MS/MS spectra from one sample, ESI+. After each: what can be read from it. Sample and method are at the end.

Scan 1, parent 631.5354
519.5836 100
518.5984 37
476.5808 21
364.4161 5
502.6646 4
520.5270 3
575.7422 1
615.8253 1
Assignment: Reads as inorganic or metal-containing ion. This scan alone may not settle the call. (p = 0.77). It comes off at 33.9 min.

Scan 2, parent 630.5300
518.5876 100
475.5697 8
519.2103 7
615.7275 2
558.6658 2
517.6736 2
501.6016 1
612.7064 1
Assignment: Reads as inorganic or metal-containing ion. This scan alone may not settle the call. (p = 0.78). It comes off at 33.9 min.

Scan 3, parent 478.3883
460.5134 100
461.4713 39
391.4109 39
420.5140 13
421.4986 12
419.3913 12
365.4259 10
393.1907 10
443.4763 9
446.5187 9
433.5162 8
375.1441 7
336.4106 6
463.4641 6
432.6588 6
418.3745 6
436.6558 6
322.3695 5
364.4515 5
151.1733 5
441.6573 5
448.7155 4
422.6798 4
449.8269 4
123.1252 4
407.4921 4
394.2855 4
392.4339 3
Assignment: Best ion formula, uncertain: C29H52NO4+. This scan alone may not settle the call. It comes off at 33.9 min.

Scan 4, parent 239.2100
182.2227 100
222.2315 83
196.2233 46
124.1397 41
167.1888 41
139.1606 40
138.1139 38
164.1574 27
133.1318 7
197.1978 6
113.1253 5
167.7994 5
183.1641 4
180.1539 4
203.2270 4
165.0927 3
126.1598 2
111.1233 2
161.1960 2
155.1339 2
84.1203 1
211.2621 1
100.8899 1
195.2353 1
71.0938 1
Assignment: The ion is C14H27N2O+. This scan alone may not settle the call. Much of the strong signal is not assigned to this ion. It comes off at 34.0 min.

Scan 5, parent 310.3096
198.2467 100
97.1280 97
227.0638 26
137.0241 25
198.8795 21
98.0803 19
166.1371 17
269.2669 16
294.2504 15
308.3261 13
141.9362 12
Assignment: Best ion formula, uncertain: C20H40NO+. Much of the strong signal is not assigned to this ion. It comes off at 34.0 min.

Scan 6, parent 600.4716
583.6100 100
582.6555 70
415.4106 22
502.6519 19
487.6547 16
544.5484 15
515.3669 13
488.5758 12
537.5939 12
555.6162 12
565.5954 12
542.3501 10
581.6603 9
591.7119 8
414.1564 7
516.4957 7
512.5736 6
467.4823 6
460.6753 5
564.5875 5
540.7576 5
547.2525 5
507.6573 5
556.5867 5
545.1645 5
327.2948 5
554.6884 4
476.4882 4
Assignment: Best ion formula, uncertain: C34H67NO5P+. This scan alone may not settle the call. Much of the strong signal is not assigned to this ion. It comes off at 34.1 min.

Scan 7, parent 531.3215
419.1973 100 C23H32O5P+
475.2595 34 C27H40O5P+ (C4H8 lost)
363.1647 26
307.1086 5 C16H20O4P+
292.2014 5
213.0306 4
269.0933 3
531.3186 3 C31H48O5P+ precursor
307.0732 2
516.4032 1
512.4196 1
401.1872 1
Assignment: Best ion formula, uncertain: C31H48O5P+. (p = 0.62). It comes off at 34.1 min.

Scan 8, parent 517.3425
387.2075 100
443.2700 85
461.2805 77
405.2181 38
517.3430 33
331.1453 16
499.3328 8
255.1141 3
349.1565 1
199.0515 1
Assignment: Losses from the precursor: C4H8 to 461.2805. Formula candidates: C31H50O4P+, score 0.45. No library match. It comes off at 34.1 min.

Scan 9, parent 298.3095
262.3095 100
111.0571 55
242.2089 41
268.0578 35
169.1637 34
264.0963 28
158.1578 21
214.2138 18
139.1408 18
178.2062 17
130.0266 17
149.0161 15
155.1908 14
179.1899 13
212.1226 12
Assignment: Best ion formula, uncertain: C19H40NO+. Much of the strong signal is not assigned to this ion. It comes off at 34.2 min.

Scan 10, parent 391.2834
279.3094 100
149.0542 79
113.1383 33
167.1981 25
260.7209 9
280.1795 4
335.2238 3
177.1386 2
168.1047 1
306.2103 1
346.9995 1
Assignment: Best ion formula, uncertain: C24H39O4+. This scan alone may not settle the call. Much of the strong signal is not assigned to this ion. It comes off at 34.3 min.

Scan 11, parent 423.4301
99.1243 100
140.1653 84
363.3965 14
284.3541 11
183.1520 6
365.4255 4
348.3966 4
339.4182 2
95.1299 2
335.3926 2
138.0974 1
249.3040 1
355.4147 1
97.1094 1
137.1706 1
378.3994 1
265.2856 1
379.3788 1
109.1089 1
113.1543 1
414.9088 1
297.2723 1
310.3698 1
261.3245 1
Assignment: Best ion formula, uncertain: C27H55N2O+. This scan alone may not settle the call. Much of the strong signal is not assigned to this ion. It comes off at 34.3 min.

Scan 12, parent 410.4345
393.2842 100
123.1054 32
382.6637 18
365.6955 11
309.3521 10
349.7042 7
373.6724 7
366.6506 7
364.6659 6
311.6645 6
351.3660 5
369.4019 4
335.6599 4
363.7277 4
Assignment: The ion is C27H56NO+. This scan alone may not settle the call. Much of the strong signal is not assigned to this ion. It comes off at 34.5 min.

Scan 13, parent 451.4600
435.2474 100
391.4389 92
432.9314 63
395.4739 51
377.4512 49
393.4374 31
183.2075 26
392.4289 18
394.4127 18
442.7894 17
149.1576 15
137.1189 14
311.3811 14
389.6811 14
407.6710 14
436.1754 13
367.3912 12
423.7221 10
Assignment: The ion is C29H59N2O+. This scan alone may not settle the call. Much of the strong signal is not assigned to this ion. It comes off at 34.5 min.

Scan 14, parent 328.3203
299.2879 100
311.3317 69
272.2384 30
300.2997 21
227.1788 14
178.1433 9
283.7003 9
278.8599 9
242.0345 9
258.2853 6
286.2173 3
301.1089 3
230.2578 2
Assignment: The ion is C20H42NO2+. Much of the strong signal is not assigned to this ion. It comes off at 34.5 min.

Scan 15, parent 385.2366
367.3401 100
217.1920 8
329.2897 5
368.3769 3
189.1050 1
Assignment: Best ion formula, uncertain: C24H33O4+. Much of the strong signal is not assigned to this ion. It comes off at 34.6 min.

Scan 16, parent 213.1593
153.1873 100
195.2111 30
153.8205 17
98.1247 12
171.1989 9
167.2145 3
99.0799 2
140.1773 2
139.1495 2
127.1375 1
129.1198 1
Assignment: Best ion formula, uncertain: C11H21N2O2+. This scan alone may not settle the call. Much of the strong signal is not assigned to this ion. It comes off at 34.6 min.

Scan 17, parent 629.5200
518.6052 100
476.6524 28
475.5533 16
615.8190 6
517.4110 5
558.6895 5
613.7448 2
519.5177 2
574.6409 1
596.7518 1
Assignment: Reads as inorganic or metal-containing ion. This scan alone may not settle the call. (p = 0.69). It comes off at 34.6 min.

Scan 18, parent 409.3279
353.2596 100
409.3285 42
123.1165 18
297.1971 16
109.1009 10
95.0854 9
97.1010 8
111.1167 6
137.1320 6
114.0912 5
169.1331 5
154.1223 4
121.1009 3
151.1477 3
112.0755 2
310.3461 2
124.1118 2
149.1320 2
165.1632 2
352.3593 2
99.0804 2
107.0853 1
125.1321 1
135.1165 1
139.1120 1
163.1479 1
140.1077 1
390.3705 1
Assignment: By mass alone: 137.1320 C10H17+, 123.1165 C9H15+, 111.1167 C8H15+, 109.1009 C8H13+, 97.1010 C7H13+, 95.0854 C7H11+. No formula scored well. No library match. It comes off at 34.8 min.

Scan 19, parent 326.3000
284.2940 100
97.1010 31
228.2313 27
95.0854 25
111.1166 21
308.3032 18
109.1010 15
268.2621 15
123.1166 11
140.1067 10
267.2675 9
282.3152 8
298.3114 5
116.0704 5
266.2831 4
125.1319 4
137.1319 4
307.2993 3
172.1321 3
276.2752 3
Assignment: By mass alone: 123.1166 C9H15+, 111.1166 C8H15+, 109.1010 C8H13+, 97.1010 C7H13+, 95.0854 C7H11+. No formula scored well. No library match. It comes off at 34.8 min.

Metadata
Source: Homo sapiens
Mass spectrometer: LTQ Orbitrap Velos
Sample metadata: material: primary human airway epithelial cells; method: lipidomics LC-MS/MS positive mode, HSS T3 column, LTQ Orbitrap Velos; time: 12 h; treatment: icMERS-CoV infection
Dataset: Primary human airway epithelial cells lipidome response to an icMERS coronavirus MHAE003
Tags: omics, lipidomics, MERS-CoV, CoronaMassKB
